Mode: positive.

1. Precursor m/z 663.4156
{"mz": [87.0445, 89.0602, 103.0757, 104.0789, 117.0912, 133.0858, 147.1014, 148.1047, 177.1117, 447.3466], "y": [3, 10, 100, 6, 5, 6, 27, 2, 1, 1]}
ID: [M+H]+ of C30H62O15; best candidate, uncertain: COCCOCCOCCOCCOCCOCCOCCOCCOCCOCCOCCOCCOCCOCCOC. Class: Organooxygen compounds. Estimated probability 0.61. tR 3.3 min.
Ranked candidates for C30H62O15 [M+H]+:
  COCCOCCOCCOCCOCCOCCOCCOCCOCCOCCOCCOCCOCCOCCOC, p=61%
  something else, p=39%
Fragment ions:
  89.0602 C4H9O2+
  103.0757 C5H11O2+
  117.0912 C6H13O2+
  147.1014 C7H15O3+

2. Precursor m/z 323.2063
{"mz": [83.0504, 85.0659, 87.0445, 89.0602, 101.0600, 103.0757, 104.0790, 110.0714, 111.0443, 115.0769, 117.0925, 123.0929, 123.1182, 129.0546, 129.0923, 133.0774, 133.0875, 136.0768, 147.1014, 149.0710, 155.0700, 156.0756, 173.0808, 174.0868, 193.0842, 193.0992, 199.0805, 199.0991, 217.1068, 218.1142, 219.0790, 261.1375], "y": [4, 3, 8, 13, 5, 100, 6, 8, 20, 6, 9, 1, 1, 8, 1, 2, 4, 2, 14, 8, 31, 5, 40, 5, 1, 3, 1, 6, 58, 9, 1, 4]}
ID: Likely formula C15H30O7 ([M+H]+, ion C15H31O7+). Estimated probability 0.88. tR 3.3 min.
Fragment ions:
  83.0504 C5H7O+
  87.0445 C4H7O2+
  89.0602 C4H9O2+
  101.0600 C5H9O2+
  103.0757 C5H11O2+
  111.0443 C6H7O2+
  115.0769 C6H11O2+
  117.0925 C6H13O2+
  129.0546 C6H9O3+
  147.1014 C7H15O3+

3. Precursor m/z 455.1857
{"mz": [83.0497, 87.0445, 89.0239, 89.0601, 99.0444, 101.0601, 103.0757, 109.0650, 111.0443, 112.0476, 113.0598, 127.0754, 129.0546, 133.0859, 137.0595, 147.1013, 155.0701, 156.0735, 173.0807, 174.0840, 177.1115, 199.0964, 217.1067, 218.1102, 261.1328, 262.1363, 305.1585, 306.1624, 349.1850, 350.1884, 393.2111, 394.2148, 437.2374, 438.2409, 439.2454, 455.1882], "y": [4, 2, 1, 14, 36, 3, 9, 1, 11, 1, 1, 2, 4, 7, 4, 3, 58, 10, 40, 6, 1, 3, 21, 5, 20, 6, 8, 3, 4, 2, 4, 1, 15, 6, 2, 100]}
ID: [2M+Na]+ of C10H16O5; best candidate, uncertain: Lactone G (AA-DEG), O=C1CCCCC(=O)OCCOCCO1. Another ion of the same compound would help confirm this. Estimated probability 0.57. tR 3.3 min.
Fragment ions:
  83.0497 C5H7O+
  89.0601 C4H9O2+
  99.0444 C5H7O2+
  101.0601 C5H9O2+
  103.0757 C5H11O2+
  111.0443 C6H7O2+
  129.0546 C6H9O3+
  137.0595 C8H9O2+
  147.1013 C7H15O3+
  455.1882 C20H32NaO10+ (precursor)

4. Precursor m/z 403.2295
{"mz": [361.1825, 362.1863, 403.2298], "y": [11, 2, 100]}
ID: Likely formula C18H36O8 ([M+Na]+, ion C18H36NaO8+). Class: Organooxygen compounds. Another ion of the same compound would help confirm this. Estimated probability 0.90. tR 3.3 min.
Fragment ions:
  361.1825 C15H30NaO8+
  403.2298 C18H36NaO8+ (precursor)

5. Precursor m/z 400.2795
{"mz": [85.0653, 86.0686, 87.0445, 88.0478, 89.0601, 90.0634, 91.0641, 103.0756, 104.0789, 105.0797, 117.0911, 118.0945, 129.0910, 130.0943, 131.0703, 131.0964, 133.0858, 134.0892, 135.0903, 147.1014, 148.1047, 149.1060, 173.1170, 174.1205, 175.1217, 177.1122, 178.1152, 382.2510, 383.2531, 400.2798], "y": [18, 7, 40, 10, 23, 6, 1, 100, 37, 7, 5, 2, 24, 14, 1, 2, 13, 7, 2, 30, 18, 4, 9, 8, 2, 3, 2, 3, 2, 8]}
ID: By mass alone: 89.0601 C4H9O2+, 87.0445 C4H7O2+. Possible markers: 89.0601 (polyethylene glycol unit). tR 3.3 min.

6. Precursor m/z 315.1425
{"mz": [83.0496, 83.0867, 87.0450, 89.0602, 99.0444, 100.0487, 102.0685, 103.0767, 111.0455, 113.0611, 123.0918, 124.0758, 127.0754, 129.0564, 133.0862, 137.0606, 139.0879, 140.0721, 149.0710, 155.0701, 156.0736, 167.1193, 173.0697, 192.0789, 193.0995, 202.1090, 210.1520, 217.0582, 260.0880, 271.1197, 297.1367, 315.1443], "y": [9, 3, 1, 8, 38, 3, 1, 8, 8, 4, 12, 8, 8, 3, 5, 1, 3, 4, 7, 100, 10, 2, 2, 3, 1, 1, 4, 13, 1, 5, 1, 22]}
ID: By mass alone: 111.0455 C6H7O2+, 89.0602 C4H9O2+. tR 3.3 min.

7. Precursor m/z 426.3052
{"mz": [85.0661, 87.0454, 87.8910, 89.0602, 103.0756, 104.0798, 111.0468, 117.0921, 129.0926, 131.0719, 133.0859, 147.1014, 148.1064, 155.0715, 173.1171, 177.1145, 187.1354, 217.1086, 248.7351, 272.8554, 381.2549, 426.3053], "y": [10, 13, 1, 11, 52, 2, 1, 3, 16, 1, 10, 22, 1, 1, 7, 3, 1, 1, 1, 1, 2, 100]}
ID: By mass alone: 129.0926 C7H13O2+, 89.0602 C4H9O2+, 87.0454 C4H7O2+. Possible markers: 89.0602 (polyethylene glycol unit). Formula candidates: C20H44NO8+, score 0.29. tR 3.3 min.

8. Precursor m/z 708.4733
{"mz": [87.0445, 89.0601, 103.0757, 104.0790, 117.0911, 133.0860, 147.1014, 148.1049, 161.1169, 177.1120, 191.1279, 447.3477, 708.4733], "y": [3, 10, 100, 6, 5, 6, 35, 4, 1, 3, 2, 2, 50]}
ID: Best ion formula, uncertain: C32H70NO15+. Estimated probability 0.64. tR 3.3 min.
Ranked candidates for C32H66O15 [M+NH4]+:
  COCCOCCOCCOCCOCCOCCOCCOCCOCCOCCOCCOCCOCCOCCOC(C)C (in silico), p=5%
  COCCOCCOCCOCCOCC(C)(COCCOCCOCCOCCOC)COCCOCCOCCOCCOC, p=4%
  CCCOCCOCCOCCOCCOCCOCCOCCOCCOCCOCCOCCOCCOCCOCCOC (in silico), p=4%
  something else, p=87%
Fragment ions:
  89.0601 C4H9O2+
  103.0757 C5H11O2+
  117.0911 C6H13O2+
  147.1014 C7H15O3+
  708.4733 C32H70NO15+ (precursor)

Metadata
Organism or sample type: Homo sapiens
Mass spectrometer: Q Exactive
Preparation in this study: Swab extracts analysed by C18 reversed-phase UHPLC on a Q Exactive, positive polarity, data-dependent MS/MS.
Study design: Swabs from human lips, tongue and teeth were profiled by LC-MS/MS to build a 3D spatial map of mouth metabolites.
Method: C18 RP-UHPLC, Q Exactive, positive mode
Material: mouth swab
Title: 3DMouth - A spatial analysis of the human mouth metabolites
